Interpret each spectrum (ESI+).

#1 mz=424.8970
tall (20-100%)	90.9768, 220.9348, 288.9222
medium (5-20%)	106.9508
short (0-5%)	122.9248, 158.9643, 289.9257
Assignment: Reads as inorganic or metal-containing ion. A better scan would help confirm this. Retention time: 0.6 min.

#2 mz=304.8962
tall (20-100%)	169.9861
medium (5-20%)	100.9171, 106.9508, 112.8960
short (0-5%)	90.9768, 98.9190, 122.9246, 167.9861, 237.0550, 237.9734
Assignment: Reads as inorganic or metal-containing ion. Retention time: 0.6 min.

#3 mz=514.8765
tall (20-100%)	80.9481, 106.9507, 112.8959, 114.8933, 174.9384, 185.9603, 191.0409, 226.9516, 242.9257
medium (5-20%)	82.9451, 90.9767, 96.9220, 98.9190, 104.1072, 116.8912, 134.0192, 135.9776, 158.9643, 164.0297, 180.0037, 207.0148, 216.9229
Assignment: Reads as inorganic or metal-containing ion. Retention time: 0.6 min.

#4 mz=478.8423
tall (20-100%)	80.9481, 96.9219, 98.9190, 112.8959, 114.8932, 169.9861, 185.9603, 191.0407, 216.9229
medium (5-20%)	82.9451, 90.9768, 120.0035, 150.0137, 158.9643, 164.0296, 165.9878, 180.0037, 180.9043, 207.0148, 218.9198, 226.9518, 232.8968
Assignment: Reads as inorganic or metal-containing ion. Retention time: 0.6 min.

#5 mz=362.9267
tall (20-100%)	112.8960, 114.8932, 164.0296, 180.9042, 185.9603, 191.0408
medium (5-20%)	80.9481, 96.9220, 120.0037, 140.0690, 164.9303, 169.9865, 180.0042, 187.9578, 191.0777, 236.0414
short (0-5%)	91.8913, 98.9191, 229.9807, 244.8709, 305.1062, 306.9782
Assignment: Reads as inorganic or metal-containing ion. Retention time: 0.6 min.

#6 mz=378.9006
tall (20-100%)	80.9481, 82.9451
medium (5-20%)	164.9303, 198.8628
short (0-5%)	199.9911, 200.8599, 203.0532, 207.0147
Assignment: Reads as inorganic or metal-containing ion. Retention time: 0.6 min.

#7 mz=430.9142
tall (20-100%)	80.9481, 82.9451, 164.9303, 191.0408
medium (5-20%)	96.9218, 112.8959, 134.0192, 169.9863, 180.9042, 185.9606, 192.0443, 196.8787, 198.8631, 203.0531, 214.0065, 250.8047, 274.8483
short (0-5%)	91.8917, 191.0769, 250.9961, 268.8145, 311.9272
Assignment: Reads as inorganic or metal-containing ion. Retention time: 0.6 min.

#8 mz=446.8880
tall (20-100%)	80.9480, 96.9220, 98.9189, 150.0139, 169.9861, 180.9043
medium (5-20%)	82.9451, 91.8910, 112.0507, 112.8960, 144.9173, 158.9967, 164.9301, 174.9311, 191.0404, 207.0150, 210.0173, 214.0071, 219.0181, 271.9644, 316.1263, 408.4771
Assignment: Reads as inorganic or metal-containing ion. Retention time: 0.6 min.

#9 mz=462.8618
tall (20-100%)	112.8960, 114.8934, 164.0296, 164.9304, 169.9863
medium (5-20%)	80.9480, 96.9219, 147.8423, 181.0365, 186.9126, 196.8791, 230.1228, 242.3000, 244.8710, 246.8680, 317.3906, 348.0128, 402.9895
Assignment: Reads as inorganic or metal-containing ion. Retention time: 0.6 min.

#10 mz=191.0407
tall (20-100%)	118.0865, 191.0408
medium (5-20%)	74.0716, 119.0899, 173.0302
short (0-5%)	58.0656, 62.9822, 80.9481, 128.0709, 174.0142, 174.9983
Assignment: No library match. Formula: undetermined. Retention time: 0.6 min.

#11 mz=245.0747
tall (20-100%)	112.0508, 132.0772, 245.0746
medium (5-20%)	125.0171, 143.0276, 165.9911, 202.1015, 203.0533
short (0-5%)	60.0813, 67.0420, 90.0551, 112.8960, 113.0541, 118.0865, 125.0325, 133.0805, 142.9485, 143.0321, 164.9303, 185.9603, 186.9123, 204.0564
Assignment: Composition C7H14N2NaO6+; not identified further. Another ion of the same compound would help confirm this. Retention time: 0.7 min.

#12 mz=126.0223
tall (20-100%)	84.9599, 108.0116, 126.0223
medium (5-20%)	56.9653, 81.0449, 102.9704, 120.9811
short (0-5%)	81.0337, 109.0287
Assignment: Composition C2H8NO3S+; not identified further. Much of the strong signal is not assigned to this ion. Retention time: 0.7 min.

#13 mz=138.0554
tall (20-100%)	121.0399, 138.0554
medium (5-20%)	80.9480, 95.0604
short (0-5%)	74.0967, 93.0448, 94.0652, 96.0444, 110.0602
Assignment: Tentative composition C7H8NO2+. Retention time: 0.7 min.

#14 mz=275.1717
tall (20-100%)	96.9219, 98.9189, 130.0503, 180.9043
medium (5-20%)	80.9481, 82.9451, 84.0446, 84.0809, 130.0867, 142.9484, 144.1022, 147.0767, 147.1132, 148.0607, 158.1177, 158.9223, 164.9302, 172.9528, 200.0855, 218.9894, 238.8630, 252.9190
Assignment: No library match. Formula: undetermined. Small ions: 158.1177 C8H16NO2+, 148.0607 C5H10NO4+, 147.1132 C6H15N2O2+, 147.0767 C5H11N2O3+, 144.1022 C7H14NO2+, 130.0867 C6H12NO2+, 130.0503 C5H8NO3+, 84.0809 C5H10N+, 84.0446 C4H6NO+. Retention time: 0.7 min.

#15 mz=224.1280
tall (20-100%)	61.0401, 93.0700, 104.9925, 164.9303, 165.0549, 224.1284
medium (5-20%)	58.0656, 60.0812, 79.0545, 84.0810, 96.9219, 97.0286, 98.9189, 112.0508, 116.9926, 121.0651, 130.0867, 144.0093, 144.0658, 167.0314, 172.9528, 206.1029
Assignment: Composition C12H18NO3+; not identified further. A better scan would help confirm this. Much of the strong signal is not assigned to this ion. Retention time: 0.7 min.

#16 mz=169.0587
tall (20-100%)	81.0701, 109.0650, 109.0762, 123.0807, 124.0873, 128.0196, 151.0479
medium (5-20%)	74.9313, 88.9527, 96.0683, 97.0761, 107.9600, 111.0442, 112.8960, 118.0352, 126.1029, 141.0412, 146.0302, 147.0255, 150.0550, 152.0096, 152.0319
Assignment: Tentative composition C5H10N2NaO3+. Much of the strong signal is not assigned to this ion. Retention time: 0.7 min.

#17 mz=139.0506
tall (20-100%)	74.0967, 80.9481, 121.0399 [C6H5N2O+ (H2O lost)], 139.0507 [C6H7N2O2+ precursor]
medium (5-20%)	79.0214, 93.0449 [C5H5N2+ (CH2O2 lost)], 95.0605 [C5H7N2+ (CO2 lost)], 122.0433
short (0-5%)	82.9451, 96.0445, 114.0892
Assignment: [M+H]+ of C6H6N2O2, probably Urocanic acid, O=C(O)C=Cc1cnc[nH]1. Retention time: 0.7 min.
Candidates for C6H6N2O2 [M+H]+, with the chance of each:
Urocanic acid, O=C(O)C=Cc1cnc[nH]1: 84%
none of these: 16%

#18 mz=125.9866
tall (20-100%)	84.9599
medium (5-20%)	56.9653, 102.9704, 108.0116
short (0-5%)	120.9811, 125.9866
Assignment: Probably not a sample metabolite as such: calcium adduct ion, CaC3H4NO2+. Retention time: 0.7 min.

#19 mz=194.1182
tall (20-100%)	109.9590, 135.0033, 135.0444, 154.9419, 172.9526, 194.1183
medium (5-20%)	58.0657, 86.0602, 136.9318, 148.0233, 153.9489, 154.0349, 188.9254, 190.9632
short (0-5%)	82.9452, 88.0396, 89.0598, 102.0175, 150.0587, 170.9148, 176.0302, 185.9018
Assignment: Composition C11H16NO2+; not identified further. A better scan would help confirm this. Retention time: 0.8 min.

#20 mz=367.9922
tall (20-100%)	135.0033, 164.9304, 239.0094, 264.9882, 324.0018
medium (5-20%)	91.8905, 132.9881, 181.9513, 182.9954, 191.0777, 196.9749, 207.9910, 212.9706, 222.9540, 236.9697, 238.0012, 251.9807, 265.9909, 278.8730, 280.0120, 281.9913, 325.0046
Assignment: Reads as metal adduct ion. Retention time: 0.8 min.

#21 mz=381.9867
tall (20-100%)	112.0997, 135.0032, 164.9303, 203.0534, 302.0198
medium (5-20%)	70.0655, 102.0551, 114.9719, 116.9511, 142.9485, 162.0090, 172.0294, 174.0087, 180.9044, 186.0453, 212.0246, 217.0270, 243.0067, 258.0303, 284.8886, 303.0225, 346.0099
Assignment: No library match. Formula: undetermined. Losses from the precursor: HCl to 346.0099, HPO3 to 302.0198. Small ions: 102.0551 C4H8NO2+, 70.0655 C4H8N+. Commonly read as 70.0655 (proline immonium), though other structures fit. Retention time: 0.8 min.

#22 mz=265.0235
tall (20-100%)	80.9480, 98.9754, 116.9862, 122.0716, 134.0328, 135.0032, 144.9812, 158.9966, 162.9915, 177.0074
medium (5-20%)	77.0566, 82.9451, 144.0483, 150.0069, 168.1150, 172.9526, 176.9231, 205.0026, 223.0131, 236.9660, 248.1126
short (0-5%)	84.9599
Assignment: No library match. Formula: undetermined. Losses from the precursor: C2H4O2 to 205.0026. Retention time: 0.8 min.

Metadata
Species: Rattus norvegicus
MS platform: Q Exactive
Sex: female
Study: Nicotine Feeding Response Metabolomics
